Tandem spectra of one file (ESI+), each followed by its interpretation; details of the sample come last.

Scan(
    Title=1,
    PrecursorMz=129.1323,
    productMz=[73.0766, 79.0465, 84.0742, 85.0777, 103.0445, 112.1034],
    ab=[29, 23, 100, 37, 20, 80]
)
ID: Neutral losses: C2H7N to 84.0742. Retention time: 0.8 min. Collision energy 15.

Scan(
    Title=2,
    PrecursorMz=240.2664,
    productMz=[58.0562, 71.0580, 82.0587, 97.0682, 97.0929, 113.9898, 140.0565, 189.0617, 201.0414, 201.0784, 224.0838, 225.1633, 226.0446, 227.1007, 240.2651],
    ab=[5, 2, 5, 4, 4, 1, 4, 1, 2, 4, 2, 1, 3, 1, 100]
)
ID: Ion formula C16H34N+; adduct and structure open. May be an in-source fragment. Retention time: 4.6 min. Collision energy 15.

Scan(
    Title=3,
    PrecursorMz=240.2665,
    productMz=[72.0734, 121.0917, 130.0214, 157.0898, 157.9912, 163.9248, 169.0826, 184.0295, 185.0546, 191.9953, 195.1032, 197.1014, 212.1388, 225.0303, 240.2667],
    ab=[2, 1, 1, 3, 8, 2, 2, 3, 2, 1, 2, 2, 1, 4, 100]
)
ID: Ion formula C16H34N+; adduct and structure open. May be an in-source fragment. Retention time: 5.8 min. Collision energy 15.

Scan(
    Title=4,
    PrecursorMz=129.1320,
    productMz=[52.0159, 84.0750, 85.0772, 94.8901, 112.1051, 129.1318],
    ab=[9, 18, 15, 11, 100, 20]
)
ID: Neutral losses: NH3 to 112.1051, C2H7N to 84.0750. Retention time: 10.4 min. Collision energy 15.

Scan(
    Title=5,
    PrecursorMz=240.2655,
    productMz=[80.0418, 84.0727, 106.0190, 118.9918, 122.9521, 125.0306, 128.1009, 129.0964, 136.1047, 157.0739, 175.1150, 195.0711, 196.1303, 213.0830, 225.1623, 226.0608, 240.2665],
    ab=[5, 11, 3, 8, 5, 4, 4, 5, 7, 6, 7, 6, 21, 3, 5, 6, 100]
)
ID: Ion formula C16H34N+; adduct and structure open. May be an in-source fragment. Retention time: 11.9 min. Collision energy 15.

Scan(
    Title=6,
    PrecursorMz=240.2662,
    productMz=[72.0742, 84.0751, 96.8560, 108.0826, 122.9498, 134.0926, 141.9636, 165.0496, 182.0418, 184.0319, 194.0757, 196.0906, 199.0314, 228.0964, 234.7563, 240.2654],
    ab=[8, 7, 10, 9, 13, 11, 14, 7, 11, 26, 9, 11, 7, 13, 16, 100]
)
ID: Ion formula C16H34N+; adduct and structure open. May be an in-source fragment. Some main peaks are unassigned, so the spectrum may be mixed. Retention time: 13.3 min. Collision energy 15.

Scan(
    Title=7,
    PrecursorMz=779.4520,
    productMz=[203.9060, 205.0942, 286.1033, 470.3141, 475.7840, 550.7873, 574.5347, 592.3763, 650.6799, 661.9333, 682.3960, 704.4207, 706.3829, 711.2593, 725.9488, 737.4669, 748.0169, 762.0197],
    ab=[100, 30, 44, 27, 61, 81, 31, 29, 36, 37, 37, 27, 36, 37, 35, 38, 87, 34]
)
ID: Unknown. The spectrum may be mixed. Retention time: 13.6 min. Collision energy 15.

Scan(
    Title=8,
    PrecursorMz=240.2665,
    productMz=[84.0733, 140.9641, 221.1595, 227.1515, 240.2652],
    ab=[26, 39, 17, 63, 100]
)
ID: Ion formula C16H34N+; adduct and structure open. May be an in-source fragment. Retention time: 14.0 min. Collision energy 15.

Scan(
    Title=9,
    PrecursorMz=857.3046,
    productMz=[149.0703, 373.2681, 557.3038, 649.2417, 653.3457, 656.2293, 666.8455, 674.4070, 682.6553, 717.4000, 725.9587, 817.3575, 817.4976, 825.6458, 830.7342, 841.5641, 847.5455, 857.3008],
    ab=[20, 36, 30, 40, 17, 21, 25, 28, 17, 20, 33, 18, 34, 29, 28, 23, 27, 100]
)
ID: Reads as multiply charged ion. Another ion of the same compound would help confirm this. Confidence 0.90. The spectrum may be mixed. Retention time: 14.1 min. Collision energy 15.

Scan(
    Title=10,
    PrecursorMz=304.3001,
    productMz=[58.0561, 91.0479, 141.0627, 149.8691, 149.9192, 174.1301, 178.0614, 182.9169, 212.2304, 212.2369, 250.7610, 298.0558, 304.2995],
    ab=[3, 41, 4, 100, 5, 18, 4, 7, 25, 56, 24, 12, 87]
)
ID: Ion formula C21H38N+; adduct and structure open. This scan alone may not settle the call. Some main peaks are unassigned, so the spectrum may be mixed. Retention time: 15.2 min. Collision energy 15.

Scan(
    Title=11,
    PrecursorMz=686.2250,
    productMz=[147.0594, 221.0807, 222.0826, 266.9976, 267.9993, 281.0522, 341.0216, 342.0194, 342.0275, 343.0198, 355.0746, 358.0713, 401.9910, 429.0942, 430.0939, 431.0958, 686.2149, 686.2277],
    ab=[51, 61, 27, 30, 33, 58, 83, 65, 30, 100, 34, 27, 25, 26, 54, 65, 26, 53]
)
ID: Not annotated. Retention time: 15.4 min. Collision energy 15.

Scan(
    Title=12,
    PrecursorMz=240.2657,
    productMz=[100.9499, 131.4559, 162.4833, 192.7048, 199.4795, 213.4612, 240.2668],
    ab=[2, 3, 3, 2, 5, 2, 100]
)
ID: Ion formula C16H34N+; adduct and structure open. May be an in-source fragment. Retention time: 17.7 min. Collision energy 15.

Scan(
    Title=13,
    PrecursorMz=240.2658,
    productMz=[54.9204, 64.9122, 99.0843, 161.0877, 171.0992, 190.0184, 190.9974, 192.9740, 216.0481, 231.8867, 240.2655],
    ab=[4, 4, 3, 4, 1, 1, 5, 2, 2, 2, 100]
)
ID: Ion formula C16H34N+; adduct and structure open. May be an in-source fragment. Retention time: 18.1 min. Collision energy 15.

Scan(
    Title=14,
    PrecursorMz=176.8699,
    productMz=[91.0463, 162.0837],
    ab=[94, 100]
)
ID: Reads as inorganic or metal-containing ion. This scan alone may not settle the call. Confidence 0.78. Retention time: 18.5 min. Collision energy 15.

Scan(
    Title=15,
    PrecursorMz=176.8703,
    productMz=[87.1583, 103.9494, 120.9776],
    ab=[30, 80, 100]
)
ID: Reads as inorganic or metal-containing ion. This scan alone may not settle the call. Confidence 0.78. Retention time: 18.8 min. Collision energy 15.

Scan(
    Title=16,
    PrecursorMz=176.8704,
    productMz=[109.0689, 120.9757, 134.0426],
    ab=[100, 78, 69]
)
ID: Reads as inorganic or metal-containing ion. This scan alone may not settle the call. Confidence 0.78. Retention time: 19.5 min. Collision energy 15.

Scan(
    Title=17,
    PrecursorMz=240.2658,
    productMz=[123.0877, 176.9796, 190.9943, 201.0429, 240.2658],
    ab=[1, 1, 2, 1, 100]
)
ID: Ion formula C16H34N+; adduct and structure open. May be an in-source fragment. Retention time: 19.7 min. Collision energy 15.

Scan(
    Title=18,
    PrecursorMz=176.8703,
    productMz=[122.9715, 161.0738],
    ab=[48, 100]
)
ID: Reads as inorganic or metal-containing ion. This scan alone may not settle the call. Confidence 0.78. Retention time: 20.8 min. Collision energy 15.

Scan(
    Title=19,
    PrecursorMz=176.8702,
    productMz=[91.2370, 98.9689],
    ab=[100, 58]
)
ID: Reads as inorganic or metal-containing ion. This scan alone may not settle the call. Confidence 0.78. Retention time: 21.1 min. Collision energy 15.

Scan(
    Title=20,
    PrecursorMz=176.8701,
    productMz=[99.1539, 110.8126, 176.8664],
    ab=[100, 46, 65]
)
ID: Reads as inorganic or metal-containing ion. This scan alone may not settle the call. Confidence 0.78. Retention time: 22.0 min. Collision energy 15.

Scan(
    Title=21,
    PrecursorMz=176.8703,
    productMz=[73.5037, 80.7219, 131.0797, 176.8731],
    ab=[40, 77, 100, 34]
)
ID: Reads as inorganic or metal-containing ion. This scan alone may not settle the call. Confidence 0.78. Retention time: 22.7 min. Collision energy 15.

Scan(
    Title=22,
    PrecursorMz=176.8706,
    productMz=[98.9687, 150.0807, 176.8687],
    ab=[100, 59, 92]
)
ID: Reads as inorganic or metal-containing ion. This scan alone may not settle the call. Confidence 0.78. Retention time: 23.3 min. Collision energy 15.

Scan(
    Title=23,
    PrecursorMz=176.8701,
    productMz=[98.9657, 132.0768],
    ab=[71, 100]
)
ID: Reads as inorganic or metal-containing ion. This scan alone may not settle the call. Confidence 0.78. Retention time: 24.1 min. Collision energy 15.

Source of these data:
Acquired on: Waters SYNAPT G2-S
